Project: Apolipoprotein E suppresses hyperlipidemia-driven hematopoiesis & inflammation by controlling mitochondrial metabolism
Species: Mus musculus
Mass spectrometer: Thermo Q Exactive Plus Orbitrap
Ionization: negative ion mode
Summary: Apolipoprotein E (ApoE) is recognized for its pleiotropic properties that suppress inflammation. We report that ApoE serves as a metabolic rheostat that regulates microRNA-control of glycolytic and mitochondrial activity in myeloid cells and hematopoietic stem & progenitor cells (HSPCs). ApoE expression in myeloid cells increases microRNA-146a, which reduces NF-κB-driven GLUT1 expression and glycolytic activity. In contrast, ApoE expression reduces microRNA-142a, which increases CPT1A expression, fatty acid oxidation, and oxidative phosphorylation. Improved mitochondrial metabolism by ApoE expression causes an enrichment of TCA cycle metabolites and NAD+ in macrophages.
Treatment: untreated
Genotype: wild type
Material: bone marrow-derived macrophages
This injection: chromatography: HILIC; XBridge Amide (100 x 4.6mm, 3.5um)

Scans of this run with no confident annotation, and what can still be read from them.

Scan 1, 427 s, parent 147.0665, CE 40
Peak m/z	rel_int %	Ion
57.034	10.4	C3H5O- (C3H6O3 lost)
59.014	12.8	C2H3O2- (C4H8O2 lost)
71.051	13.3	C4H7O- (C2H4O3 lost)
72.993	12.3	C2HO3- (C4H10O lost)
74.941	12.5
85.030	20.9	C4H5O2- (C2H6O2 lost)
89.025	23.1	C3H5O3- (C3H6O lost)
129.036	31.8
132.019	12.5
147.066	100.0	precursor
ID: Composition C6H11O4-; not identified further. The spectrum may be mixed.

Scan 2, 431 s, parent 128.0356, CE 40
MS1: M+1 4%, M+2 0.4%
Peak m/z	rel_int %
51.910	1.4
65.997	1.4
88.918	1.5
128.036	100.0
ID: Composition C5H6NO3-; not identified further.

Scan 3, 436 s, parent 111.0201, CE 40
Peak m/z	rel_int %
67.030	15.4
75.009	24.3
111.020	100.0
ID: Composition C4H3N2O2-; not identified further. The spectrum may be mixed.

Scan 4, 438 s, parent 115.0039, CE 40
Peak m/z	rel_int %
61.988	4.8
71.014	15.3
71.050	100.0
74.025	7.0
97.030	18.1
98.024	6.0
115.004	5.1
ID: Composition C4H3O4-; not identified further. Some main peaks are unassigned, so the spectrum may be mixed. The spectrum may be mixed.

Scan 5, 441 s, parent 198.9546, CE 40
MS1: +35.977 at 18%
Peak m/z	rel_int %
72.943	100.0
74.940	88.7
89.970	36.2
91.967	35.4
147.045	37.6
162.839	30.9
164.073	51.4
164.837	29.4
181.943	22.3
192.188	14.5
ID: Reads as inorganic or metal-containing ion.

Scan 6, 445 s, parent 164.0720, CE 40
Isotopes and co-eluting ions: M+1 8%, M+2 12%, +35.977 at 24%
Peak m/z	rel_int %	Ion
72.009	31.1	C2H2NO2- (C7H8 lost)
90.008	1.4
91.056	3.8
93.878	1.5
103.055	3.3
121.030	3.0
123.843	1.5
128.036	57.0
147.046	100.0	C9H7O2- (NH3 lost)
164.072	40.9	precursor
ID: [M-H]- of C9H11NO2; best candidate, uncertain: Phenylalanine, NC(Cc1ccccc1)C(=O)O. Class: Carboxylic acids and derivatives.
Candidates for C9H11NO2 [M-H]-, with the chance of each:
Phenylalanine, NC(Cc1ccccc1)C(=O)O 0.62
something else 0.38

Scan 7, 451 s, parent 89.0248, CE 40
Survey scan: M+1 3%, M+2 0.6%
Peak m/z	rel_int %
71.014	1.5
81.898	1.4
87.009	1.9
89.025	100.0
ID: Likely formula C3H6O3 ([M-H]-, ion C3H5O3-).

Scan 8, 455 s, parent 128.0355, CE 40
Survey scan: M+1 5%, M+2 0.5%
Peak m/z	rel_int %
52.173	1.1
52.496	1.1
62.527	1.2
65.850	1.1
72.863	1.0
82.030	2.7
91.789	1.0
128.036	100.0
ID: Composition C5H6NO3-; not identified further. This scan alone may not settle the call.

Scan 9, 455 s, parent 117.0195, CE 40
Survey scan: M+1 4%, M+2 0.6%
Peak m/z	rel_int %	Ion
73.030	100.0	C3H5O2- (CO2 lost)
99.009	8.9	C4H3O3- (H2O lost)
117.020	32.0	precursor
ID: Composition C4H5O4-; not identified further.

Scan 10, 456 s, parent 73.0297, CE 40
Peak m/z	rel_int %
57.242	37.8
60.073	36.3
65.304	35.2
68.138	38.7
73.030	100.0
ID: Composition C3H5O2-; not identified further. This scan alone may not settle the call. The spectrum may be mixed.

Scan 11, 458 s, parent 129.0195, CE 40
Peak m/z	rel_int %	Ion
58.030	6.8
83.034	6.4
85.030	85.0	C4H5O2- (CO2 lost)
88.041	100.0
92.084	4.9
101.025	15.4	C4H5O3- (CO lost)
112.041	6.2
115.925	5.2
ID: Composition C5H5O4-; not identified further. May be an in-source fragment. The spectrum may be mixed.

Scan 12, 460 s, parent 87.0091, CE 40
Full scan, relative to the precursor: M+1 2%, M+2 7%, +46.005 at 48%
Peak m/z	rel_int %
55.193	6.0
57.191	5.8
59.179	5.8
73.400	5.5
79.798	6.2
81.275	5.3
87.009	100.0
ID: Ion formula probably C3H3O3-. This scan alone may not settle the call.

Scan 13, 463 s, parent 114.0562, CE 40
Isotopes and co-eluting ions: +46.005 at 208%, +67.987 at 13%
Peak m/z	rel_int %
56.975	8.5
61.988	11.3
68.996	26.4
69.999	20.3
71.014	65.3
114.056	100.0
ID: Composition C5H8NO2-; not identified further.

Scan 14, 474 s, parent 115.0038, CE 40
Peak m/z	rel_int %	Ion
59.014	11.2	C2H3O2- (C2O2 lost)
61.988	5.4
65.036	3.9
71.014	100.0	C3H3O2- (CO2 lost)
71.050	7.3
72.046	10.6
74.025	32.4
98.025	12.7
115.004	28.2	precursor
ID: [M-H]- of C4H4O4; best candidate, uncertain: Fumaric acid, O=C(O)C=CC(=O)O. The spectrum may be mixed.
Candidates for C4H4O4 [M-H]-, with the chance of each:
Fumaric acid, O=C(O)C=CC(=O)O 0.64
5,5-dihydroxyfuran-2-one, O=C1C=CC(O)(O)O1 0.06
3-hydroxy-4-oxobut-2-enoic acid, O=CC(O)=CC(=O)O 0.06
something else 0.24

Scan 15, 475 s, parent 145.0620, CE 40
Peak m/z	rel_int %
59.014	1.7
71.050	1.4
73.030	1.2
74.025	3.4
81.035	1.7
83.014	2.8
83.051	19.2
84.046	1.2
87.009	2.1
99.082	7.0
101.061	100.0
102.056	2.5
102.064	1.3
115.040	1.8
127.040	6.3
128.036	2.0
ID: Composition C5H9N2O3-; not identified further. The spectrum may be mixed.

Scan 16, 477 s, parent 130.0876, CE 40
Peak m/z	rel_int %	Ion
58.030	1.2
69.035	1.7
86.062	1.3
87.046	10.9	C4H7O2- (C2H5N lost)
88.041	100.0	C3H6NO2- (C3H6 lost)
100.004	2.1
130.088	39.2	precursor
ID: Likely formula C6H13NO2 ([M-H]-, ion C6H12NO2-). This scan alone may not settle the call. The spectrum may be mixed.

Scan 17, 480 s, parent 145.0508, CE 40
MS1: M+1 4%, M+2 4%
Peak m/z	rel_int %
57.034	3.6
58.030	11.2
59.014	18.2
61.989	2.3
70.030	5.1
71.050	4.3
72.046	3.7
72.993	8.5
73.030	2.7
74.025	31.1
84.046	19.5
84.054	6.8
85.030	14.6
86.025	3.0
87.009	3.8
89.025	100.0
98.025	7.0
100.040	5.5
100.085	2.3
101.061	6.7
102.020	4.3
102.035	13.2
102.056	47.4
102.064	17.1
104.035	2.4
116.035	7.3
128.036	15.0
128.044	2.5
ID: Composition C6H9O4-; not identified further. Some main peaks are unassigned, so the spectrum may be mixed.

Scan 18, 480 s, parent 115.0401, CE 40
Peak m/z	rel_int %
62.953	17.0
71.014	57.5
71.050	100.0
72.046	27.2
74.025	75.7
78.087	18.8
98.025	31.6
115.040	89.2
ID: Likely formula C5H8O3 ([M-H]-, ion C5H7O3-). The spectrum may be mixed.

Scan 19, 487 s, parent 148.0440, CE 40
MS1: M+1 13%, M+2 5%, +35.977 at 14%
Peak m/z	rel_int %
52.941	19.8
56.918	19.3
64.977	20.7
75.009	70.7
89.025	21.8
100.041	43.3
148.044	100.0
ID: Composition C5H10NO2S-; not identified further. Some main peaks are unassigned, so the spectrum may be mixed.
